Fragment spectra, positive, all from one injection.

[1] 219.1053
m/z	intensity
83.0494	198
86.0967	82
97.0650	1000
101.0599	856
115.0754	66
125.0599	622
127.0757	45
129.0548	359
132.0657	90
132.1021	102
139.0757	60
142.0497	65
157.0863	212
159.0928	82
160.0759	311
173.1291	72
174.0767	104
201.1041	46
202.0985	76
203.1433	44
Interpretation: By mass alone: 173.1291 C8H17N2O2+, 157.0863 C8H13O3+, 129.0548 C6H9O3+, 115.0754 C6H11O2+, 101.0599 C5H9O2+, 97.0650 C6H9O+, 83.0494 C5H7O+. No confident formula. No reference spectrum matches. tR 92 s.

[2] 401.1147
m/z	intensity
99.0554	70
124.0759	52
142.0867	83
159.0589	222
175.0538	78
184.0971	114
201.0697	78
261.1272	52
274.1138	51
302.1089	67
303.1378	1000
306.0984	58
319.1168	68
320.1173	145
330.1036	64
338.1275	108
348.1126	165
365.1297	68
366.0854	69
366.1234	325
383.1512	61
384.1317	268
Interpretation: Losses from the precursor: H3PO4 to 303.1378. By mass alone: 142.0867 C7H12NO2+, 124.0759 C7H10NO+, 99.0554 C4H7N2O+. No confident formula. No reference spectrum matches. tR 171 s.

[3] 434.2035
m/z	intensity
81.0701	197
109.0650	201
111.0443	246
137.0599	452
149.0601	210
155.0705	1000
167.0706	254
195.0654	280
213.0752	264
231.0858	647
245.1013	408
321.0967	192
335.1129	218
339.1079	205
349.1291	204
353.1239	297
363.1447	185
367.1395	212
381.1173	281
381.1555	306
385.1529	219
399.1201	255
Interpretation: Likely formula C19H28O10 ([M+NH4]+, ion C19H32NO10+). tR 246 s.
Peaks:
m/z 381.1555 C19H25O8+ loss of 2 H2O + NH3
m/z 367.1395 C18H23O8+ loss of CH9NO2
m/z 363.1447 C19H23O7+ loss of H9NO3
m/z 353.1239 C17H21O8+ loss of C2H11NO2
m/z 349.1291 C18H21O7+ loss of CH11NO3
m/z 339.1079 C16H19O8+ loss of C3H13NO2
m/z 335.1129 C17H19O7+ loss of C2H13NO3
m/z 321.0967 C16H17O7+
m/z 231.0858 C10H15O6+
m/z 213.0752 C10H13O5+
m/z 195.0654 C10H11O4+
m/z 167.0706 C9H11O3+
m/z 155.0705 C8H11O3+
m/z 149.0601 C9H9O2+
m/z 137.0599 C8H9O2+
m/z 111.0443 C6H7O2+
m/z 109.0650 C7H9O+
m/z 81.0701 C6H9+

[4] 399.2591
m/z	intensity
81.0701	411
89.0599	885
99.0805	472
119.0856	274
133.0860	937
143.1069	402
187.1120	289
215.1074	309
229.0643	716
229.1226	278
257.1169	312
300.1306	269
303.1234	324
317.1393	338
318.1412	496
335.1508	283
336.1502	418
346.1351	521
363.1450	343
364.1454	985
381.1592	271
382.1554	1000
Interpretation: Likely formula C18H38O9 ([M+H]+, ion C18H39O9+). Much of the strong signal is not assigned to this ion. tR 277 s.

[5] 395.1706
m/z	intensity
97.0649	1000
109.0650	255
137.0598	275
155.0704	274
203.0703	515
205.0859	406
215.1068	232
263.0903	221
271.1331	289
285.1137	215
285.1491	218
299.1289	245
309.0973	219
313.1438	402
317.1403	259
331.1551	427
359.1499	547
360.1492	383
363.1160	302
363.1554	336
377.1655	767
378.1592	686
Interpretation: Losses from the precursor: 2 H2O to 359.1499, CH2O2 + H2O to 331.1551, C6H12O6 to 215.1068. By mass alone: 155.0704 C8H11O3+, 137.0598 C8H9O2+, 109.0650 C7H9O+, 97.0649 C6H9O+. No confident formula. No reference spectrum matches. tR 285 s.

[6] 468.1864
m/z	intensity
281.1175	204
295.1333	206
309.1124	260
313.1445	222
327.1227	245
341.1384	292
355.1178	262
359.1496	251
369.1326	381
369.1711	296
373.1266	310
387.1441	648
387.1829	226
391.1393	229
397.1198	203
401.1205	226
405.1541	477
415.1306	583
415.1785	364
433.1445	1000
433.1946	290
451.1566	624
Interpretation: Likely formula C22H26O10 ([M+NH4]+, ion C22H30NO10+). tR 288 s.

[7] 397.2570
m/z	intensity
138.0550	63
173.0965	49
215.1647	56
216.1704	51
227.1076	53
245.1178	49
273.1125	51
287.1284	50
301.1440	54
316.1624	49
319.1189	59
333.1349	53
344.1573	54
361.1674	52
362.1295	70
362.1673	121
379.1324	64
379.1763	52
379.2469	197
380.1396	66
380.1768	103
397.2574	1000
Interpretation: Ion formula probably C25H34NO3+. The selected precursor is its M+1 isotope peak. tR 321 s.

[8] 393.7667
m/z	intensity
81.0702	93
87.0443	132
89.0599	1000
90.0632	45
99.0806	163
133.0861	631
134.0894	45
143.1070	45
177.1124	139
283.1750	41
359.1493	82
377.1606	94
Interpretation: By mass alone: 133.0861 C6H13O3+, 99.0806 C6H11O+, 89.0599 C4H9O2+, 87.0443 C4H7O2+, 81.0702 C6H9+. Commonly read as 133.0861 (polyethylene glycol unit), 89.0599 (polyethylene glycol unit), though other structures fit. No confident formula. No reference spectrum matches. tR 338 s.

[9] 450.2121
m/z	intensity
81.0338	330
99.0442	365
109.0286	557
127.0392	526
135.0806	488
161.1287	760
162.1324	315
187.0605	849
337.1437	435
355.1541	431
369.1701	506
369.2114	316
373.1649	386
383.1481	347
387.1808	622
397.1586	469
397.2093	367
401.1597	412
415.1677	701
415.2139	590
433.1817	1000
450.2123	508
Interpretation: Ion formula probably C23H32NO8+. Another ion of the same compound would help confirm this. tR 421 s.
Peaks:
m/z 450.2123 C23H32NO8+ (precursor)
m/z 401.1597 C22H25O7+ loss of CH7NO
m/z 397.2093 C20H31NO7+•
m/z 387.1808 C22H27O6+ loss of CH5NO2
m/z 373.1649 C21H25O6+ loss of C2H7NO2
m/z 369.1701 C22H25O5+ loss of CH7NO3
m/z 355.1541 C21H23O5+ loss of C2H9NO3
m/z 337.1437 C21H21O4+
m/z 187.0605 C8H11O5+
m/z 135.0806 C9H11O+
m/z 127.0392 C6H7O3+
m/z 109.0286 C6H5O2+
m/z 99.0442 C5H7O2+
m/z 81.0338 C5H5O+

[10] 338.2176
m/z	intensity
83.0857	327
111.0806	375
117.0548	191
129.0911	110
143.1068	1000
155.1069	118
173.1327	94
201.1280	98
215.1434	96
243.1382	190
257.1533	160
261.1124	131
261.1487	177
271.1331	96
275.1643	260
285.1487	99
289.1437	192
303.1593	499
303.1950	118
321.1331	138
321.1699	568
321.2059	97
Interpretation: Likely formula C15H28O7 ([M+NH4]+, ion C15H32NO7+). Much of the strong signal is not assigned to this ion. tR 490 s.

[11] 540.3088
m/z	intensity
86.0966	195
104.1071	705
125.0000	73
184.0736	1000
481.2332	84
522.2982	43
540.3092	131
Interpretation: Ion formula probably C26H48NNaO7P+. tR 574 s.
Peaks:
m/z 540.3092 C26H48NNaO7P+ (precursor)
m/z 481.2332 C23H39NaO7P+ loss of C3H9N
m/z 104.1071 C5H14NO+
m/z 86.0966 C5H12N+

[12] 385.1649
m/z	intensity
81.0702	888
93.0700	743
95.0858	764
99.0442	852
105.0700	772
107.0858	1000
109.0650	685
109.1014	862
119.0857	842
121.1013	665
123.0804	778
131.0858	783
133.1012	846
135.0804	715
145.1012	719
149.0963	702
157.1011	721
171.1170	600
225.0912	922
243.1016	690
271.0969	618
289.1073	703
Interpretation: Composition C22H25O6+; not identified further. This scan alone may not settle the call. tR 591 s.
Peaks:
m/z 289.1073 C16H17O5+ loss of C6H8O
m/z 271.0969 C16H15O4+
m/z 243.1016 C15H15O3+
m/z 225.0912 C15H13O2+
m/z 171.1170 C13H15+
m/z 157.1011 C12H13+
m/z 149.0963 C10H13O+
m/z 145.1012 C11H13+
m/z 135.0804 C9H11O+
m/z 133.1012 C10H13+
m/z 131.0858 C10H11+
m/z 123.0804 C8H11O+
m/z 121.1013 C9H13+
m/z 119.0857 C9H11+
m/z 109.1014 C8H13+
m/z 109.0650 C7H9O+
m/z 107.0858 C8H11+
m/z 105.0700 C8H9+
m/z 99.0442 C5H7O2+
m/z 95.0858 C7H11+
m/z 93.0700 C7H9+
m/z 81.0702 C6H9+

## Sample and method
Source given for the study: Ocean Environmental Samples
Mass spectrometer: Q Exactive
Method: Q Exactive
Title: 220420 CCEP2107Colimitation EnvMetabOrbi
